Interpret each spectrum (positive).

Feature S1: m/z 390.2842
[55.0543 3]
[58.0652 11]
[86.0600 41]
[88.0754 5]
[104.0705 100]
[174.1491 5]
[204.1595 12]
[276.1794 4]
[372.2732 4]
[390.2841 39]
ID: Best ion formula, uncertain: C20H40NO6+. This scan alone may not settle the call. Estimated probability 0.87. It comes off at 286 s.
Peak assignments: 58.0652 C3H8N+; 86.0600 C4H8NO+; 88.0754 C4H10NO+; 104.0705 C4H10NO2+; 174.1491 C9H20NO2+; 204.1595 C10H22NO3+; 390.2841 precursor

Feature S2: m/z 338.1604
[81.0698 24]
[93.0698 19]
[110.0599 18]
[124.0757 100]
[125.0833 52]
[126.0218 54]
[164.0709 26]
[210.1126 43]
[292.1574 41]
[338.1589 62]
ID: Ion C17H24NO6+, likely [M+H]+ of C17H23NO6; structure open. This scan alone may not settle the call. Estimated probability 0.72. It comes off at 279 s.
Peak assignments: 81.0698 C6H9+; 93.0698 C7H9+; 110.0599 C6H8NO+; 124.0757 C7H10NO+; 164.0709 C9H10NO2+; 210.1126 C11H16NO3+; 338.1589 precursor

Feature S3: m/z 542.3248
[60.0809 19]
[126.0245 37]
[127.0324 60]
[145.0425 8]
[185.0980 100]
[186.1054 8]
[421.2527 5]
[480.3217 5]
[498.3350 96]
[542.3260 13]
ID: Precursor loses CO2 to 498.3350. By mass alone: 60.0809 C3H10N+. Formula: undetermined. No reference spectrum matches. It comes off at 283 s.

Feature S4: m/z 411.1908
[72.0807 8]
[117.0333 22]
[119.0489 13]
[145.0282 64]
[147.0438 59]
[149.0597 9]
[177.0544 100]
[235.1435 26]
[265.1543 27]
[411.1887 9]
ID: Likely COc1cc(C=CC(=O)NCCCCNC(=O)C=Cc2ccc(O)cc2)ccc1O (C23H26N2O5, [M+H]+). Likely class: Cinnamic acids and derivatives. Estimated probability 0.73. It comes off at 282 s.
Peak assignments: 72.0807 C4H10N+; 117.0333 C8H5O+; 119.0489 C8H7O+; 145.0282 C9H5O2+; 147.0438 C9H7O2+ coumaroyl acylium; 149.0597 C9H9O2+; 177.0544 C10H9O3+ feruloyl acylium; 235.1435 C13H19N2O2+; 265.1543 C14H21N2O3+; 411.1887 precursor
Candidates for C23H26N2O5 [M+H]+, with the chance of each: COc1cc(C=CC(=O)NCCCCNC(=O)C=Cc2ccc(O)cc2)ccc1O 0.73; Coumaroyl feruloylputrescine, COc1cc(C=CC(=O)N(CCCCN)C(=O)C=Cc2ccc(O)cc2)ccc1O 0.04; other 0.23

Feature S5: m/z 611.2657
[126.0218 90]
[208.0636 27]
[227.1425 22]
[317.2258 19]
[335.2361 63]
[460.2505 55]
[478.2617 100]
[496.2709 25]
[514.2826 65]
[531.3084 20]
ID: Ion C26H47N2O10S2+, likely [M+NH4]+ of C26H43NO10S2; structure open. Estimated probability 0.85. It comes off at 285 s.
Peak assignments: 126.0218 C2H8NO3S+; 208.0636 C7H14NO4S+; 227.1425 C16H19O+; 514.2826 C26H44NO7S+ (loss of H3NO3S); 531.3084 C26H47N2O7S+ (loss of SO3)
Candidates for C26H43NO10S2 [M+NH4]+, with the chance of each: CC(CCC(=O)NCCS(=O)(=O)O)C1CCC2C3C(=O)CC4CC(OS(=O)(=O)O)CCC4(C)C3CC(O)C12C (in silico) 0.06; CC(CCC(=O)NCCS(=O)(=O)O)C1CCC2C3C(OS(=O)(=O)O)CC4CC(=O)CCC4(C)C3CC(O)C12C (in silico) 0.04; other 0.90

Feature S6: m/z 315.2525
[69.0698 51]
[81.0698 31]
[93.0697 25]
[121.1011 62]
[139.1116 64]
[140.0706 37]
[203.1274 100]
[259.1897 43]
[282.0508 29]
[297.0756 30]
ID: Likely Dibutyl sebacate, CCCCOC(=O)CCCCCCCCC(=O)OCCCC (C18H34O4, [M+H]+). Likely class: Fatty Acyls. Estimated probability 0.87. It comes off at 280 s.
Peak assignments: 69.0698 C5H9+; 81.0698 C6H9+; 93.0697 C7H9+; 121.1011 C9H13+; 139.1116 C9H15O+; 203.1274 C10H19O4+; 259.1897 C14H27O4+ (loss of C4H8)
Candidates for C18H34O4 [M+H]+, with the chance of each: Dibutyl sebacate, CCCCOC(=O)CCCCCCCCC(=O)OCCCC 0.87; other 0.13

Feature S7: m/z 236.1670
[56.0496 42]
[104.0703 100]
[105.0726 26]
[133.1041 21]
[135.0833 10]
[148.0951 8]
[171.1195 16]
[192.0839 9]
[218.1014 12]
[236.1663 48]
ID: By mass alone: 104.0703 C4H10NO2+. Formula candidates: C11H26NO2S+ (68% of fragment height). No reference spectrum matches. It comes off at 281 s.

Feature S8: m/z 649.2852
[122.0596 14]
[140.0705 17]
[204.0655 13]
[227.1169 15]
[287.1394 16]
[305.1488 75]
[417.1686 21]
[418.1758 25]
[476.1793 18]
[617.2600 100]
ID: Ion C34H41N4O9+, likely [M+H]+ of C34H40N4O9; structure open. Estimated probability 0.70. It comes off at 286 s.
Peak assignments: 122.0596 C7H8NO+; 140.0705 C7H10NO2+; 204.0655 C11H10NO3+; 227.1169 C14H15N2O+; 287.1394 C16H19N2O3+; 305.1488 C16H21N2O4+; 417.1686 C26H25O5+; 418.1758 C24H24N3O4+; 476.1793 C26H26N3O6+; 617.2600 C33H37N4O8+ (loss of CH4O)

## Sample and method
Source: Mus musculus
Instrument: Q Exactive
Preparation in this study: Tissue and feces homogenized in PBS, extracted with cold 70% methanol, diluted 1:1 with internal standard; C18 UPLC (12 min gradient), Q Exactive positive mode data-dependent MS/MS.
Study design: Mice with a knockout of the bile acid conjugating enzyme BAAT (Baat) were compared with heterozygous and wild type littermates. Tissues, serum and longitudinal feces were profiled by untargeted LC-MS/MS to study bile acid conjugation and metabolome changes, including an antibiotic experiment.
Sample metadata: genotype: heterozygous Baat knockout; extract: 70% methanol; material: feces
Title: BAAT knockout mouse metabolome
